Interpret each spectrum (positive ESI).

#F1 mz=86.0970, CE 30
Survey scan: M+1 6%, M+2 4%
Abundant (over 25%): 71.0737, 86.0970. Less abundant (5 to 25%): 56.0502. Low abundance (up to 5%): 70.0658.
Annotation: Best ion formula, uncertain: C5H12N+. (p = 0.84). Retention time: 7.9 min.
Ranked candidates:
n,n,n-trimethylethenaminium, C=C[N+](C)(C)C as [M]+: 17%
diethyl(methanidylidene)azanium, [CH-]=[N+](CC)CC as [M+H]+: 7%
N-ethenyl-N-methylethanamine, C=CN(C)CC as [M+H]+: 3%
not listed: 73%
Peak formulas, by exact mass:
56.0502: C3H6N+
86.0970: precursor

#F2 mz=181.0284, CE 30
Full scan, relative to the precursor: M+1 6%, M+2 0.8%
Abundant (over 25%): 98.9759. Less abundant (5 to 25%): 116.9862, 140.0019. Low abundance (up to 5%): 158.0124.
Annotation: Probably not a sample metabolite as such: calcium adduct ion, CaC6H9N2O2+. (p = 0.89). Retention time: 7.9 min.

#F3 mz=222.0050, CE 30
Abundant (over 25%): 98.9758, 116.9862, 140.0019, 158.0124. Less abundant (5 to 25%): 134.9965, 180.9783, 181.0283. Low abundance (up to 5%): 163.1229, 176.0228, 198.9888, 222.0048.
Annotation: Probably not a sample metabolite as such: calcium adduct ion, CaC6H9NO4Na+. (p = 0.94) The spectrum may be mixed. Retention time: 7.9 min.

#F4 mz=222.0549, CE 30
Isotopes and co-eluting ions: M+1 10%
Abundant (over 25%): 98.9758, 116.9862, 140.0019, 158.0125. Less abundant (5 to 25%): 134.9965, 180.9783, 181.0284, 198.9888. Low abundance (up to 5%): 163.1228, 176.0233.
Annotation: Probably not a sample metabolite as such: calcium adduct ion, CaC8H12N3O2+. (p = 0.70). Retention time: 7.9 min.

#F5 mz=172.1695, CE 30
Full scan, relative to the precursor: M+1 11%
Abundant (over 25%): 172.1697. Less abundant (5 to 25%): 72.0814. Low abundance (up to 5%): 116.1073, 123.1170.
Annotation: Tentatively 1,2,2,6,6-Pentamethylpiperidin-4-ol, CN1C(C)(C)CC(O)CC1(C)C (C10H21NO, [M+H]+). (p = 0.53). Retention time: 7.9 min.
Ranked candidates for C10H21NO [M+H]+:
1,2,2,6,6-Pentamethylpiperidin-4-ol, CN1C(C)(C)CC(O)CC1(C)C: 53%
not listed: 47%
Peak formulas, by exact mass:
72.0814: C4H10N+
116.1073: C6H14NO+
123.1170: C9H15+
172.1697: precursor

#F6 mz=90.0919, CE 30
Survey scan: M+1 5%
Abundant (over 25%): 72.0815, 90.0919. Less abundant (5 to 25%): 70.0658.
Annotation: Losses from the precursor: H2O to 72.0815. Fragments with one fitting formula: 72.0815 C4H10N+. Retention time: 7.9 min.

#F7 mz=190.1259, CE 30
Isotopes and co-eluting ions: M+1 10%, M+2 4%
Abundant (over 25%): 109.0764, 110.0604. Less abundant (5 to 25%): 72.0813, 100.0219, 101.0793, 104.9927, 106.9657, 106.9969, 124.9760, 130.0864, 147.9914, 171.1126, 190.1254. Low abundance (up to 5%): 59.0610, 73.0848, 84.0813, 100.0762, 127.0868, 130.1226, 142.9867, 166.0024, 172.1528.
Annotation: Best ion formula, uncertain: C9H20NOS+. A better scan would help confirm this. Some main peaks are unassigned, so the spectrum may be mixed. Retention time: 7.9 min.

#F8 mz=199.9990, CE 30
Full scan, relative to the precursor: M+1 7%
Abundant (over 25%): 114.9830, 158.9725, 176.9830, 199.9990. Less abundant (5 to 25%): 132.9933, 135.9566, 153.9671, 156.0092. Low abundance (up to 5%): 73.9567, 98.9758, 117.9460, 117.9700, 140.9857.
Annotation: Likely inorganic or metal-containing ion. (p = 0.80). Retention time: 7.9 min.

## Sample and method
Source: Mus musculus
Instrument: Thermo Q Exactive HF-X Orbitrap
Extract: acetonitrile/methanol/water 4/4/2
Treatment: fed (control)
Genotype: wild type
Material: Liver
Method: HILIC positive mode
Dataset: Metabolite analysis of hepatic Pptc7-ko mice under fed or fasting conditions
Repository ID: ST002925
